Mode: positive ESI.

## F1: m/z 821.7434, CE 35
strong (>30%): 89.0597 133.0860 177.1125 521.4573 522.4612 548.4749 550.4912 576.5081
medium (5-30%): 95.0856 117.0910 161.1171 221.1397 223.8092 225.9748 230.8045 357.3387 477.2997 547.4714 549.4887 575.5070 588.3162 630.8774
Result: Ion formula probably C51H98NO6+. Retention time: 847 s.

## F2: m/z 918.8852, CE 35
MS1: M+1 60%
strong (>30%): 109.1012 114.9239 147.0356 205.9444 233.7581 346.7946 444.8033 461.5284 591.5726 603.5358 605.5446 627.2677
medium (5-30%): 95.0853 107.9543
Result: Ion formula probably C59H116NO5+. Retention time: 847 s.

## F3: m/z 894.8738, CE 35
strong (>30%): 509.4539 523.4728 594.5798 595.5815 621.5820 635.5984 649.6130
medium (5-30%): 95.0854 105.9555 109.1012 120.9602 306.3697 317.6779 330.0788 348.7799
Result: Ion formula probably C57H114NO5+. What was isolated is the M+2 isotope of that ion. (p = 0.52). Retention time: 847 s.

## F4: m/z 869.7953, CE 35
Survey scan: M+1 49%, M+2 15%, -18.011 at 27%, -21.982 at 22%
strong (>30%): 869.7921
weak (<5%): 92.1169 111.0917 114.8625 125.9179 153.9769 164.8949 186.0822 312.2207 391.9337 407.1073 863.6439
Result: Ion formula probably C55H106NaO5+. This ion alone may not settle the call. Retention time: 848 s.

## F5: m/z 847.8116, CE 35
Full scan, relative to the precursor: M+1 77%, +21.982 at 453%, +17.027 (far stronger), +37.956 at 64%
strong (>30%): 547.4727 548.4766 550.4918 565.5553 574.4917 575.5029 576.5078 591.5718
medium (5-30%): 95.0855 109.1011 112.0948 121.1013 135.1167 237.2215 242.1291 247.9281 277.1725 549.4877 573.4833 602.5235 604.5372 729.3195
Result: Ion formula probably C55H107O5+. This ion alone may not settle the call. Retention time: 848 s.

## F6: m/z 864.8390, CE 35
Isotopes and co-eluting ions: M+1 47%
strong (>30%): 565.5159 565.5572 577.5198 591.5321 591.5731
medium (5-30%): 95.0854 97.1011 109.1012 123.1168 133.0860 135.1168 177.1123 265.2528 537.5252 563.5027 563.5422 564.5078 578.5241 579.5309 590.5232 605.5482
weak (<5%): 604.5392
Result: Ion formula probably C55H110NO5+. Retention time: 848 s.

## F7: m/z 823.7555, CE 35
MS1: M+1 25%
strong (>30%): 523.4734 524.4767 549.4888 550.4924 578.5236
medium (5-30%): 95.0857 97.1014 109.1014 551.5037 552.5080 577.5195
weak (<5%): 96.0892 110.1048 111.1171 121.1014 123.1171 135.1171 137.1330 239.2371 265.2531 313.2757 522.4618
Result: Ion formula probably C51H100NO6+. What was isolated is the M+1 isotope of that ion. Retention time: 848 s.

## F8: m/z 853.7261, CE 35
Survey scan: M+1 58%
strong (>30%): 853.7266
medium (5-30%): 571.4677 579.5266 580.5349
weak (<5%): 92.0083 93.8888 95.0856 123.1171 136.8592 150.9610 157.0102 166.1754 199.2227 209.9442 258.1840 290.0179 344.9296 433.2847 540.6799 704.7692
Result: Ion formula probably C55H97O6+. This scan alone may not settle the call. Retention time: 849 s.

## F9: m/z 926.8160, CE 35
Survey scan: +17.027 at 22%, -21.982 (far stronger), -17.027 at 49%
strong (>30%): 577.5196 [C37H69O4+] 601.5220 603.5367 [C39H71O4+] 627.5364 [C41H71O4+] 629.5510 [C41H73O4+]
medium (5-30%): 95.0855 [C7H11+] 121.1013 [C9H13+] 123.1168 [C9H15+] 133.1016 135.1170 [C10H15+] 165.1646 [C12H21+] 203.1799 [C15H23+] 339.2899 [C21H39O3+] 509.8891 580.4711 599.5569 604.5425 605.5506 [C39H73O4+] 625.5206 [C41H69O4+] 653.5505 [C43H73O4+] 720.0792 909.7933 [C59H105O6+ (NH3 lost)]
Result: Ion formula probably C59H108NO6+. Retention time: 849 s.

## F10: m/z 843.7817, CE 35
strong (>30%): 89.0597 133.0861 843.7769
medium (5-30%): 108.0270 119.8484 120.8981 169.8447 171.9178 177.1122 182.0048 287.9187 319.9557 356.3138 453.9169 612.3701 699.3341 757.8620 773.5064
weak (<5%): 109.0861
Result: The ion is C53H104NaO5+. This ion alone may not settle the call. The spectrum may be mixed. Retention time: 849 s.

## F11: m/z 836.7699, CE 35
strong (>30%): 89.0597 133.0859 537.4884 [C34H65O4+] 550.2687 563.5038 [C36H67O4+] 577.5187 [C37H69O4+]
medium (5-30%): 95.0857 [C7H11+] 97.0786 116.0534 128.1627 129.1470 141.8314 177.1120 229.9376 246.0782 279.2027 371.1706 498.3818
Result: Ion formula probably C52H102NO6+. The spectrum may be mixed. Retention time: 854 s.

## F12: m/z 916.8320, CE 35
strong (>30%): 93.0699 [C7H9+] 95.0855 [C7H11+] 135.1169 [C10H15+] 599.5026 603.5361 [C39H71O4+] 615.4979 617.5125 [C39H69O5+] 881.7598
medium (5-30%): 107.0854 [C8H11+] 109.1011 [C8H13+] 121.1012 [C9H13+] 149.1329 [C11H17+] 151.1122 [C10H15O+] 277.2167 [C18H29O2+] 333.1581 424.9605 601.5204 [C39H69O4+] 618.9754 619.7384 653.5976 825.3583 903.7029
Result: Ion formula probably C58H110NO6+. Retention time: 854 s.

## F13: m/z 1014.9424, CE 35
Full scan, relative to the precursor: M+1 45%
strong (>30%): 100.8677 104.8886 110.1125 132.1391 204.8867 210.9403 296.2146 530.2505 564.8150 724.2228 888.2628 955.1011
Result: Ion formula probably C65H124NO6+. This scan alone may not settle the call. Much of the strong signal is not assigned to this ion. Retention time: 856 s.

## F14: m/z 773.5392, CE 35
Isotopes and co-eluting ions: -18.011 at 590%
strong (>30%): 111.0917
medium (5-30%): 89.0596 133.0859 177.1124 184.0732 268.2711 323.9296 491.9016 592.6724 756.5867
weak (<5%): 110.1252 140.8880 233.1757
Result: Small ions: 111.0917 C6H11N2+, 89.0596 C4H9O2+. Retention time: 856 s.

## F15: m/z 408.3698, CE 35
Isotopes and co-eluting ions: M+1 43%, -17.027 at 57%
strong (>30%): 89.0597 103.0392 [C4H7O3+] 133.0861 134.9707 173.0247 191.0903 195.1231 [C8H19O5+] 196.1267 205.9538 219.2499 242.2194 252.8159 395.3526
medium (5-30%): 69.0700 [C5H9+] 71.0859 [C5H11+] 73.0159
Result: Ion formula probably C22H50NO5+. This spectrum alone may not be enough to confirm it. (p = 0.55). Retention time: 857 s.

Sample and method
Species: Homo sapiens
MS platform: Obitrap ID-X Tribrid
Material: tibial bone
Method: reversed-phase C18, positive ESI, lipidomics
Decomposition stage: Fresh
Time: 2-10 days (fresh, pre-placement)
Clinical group: deceased body donor
Project: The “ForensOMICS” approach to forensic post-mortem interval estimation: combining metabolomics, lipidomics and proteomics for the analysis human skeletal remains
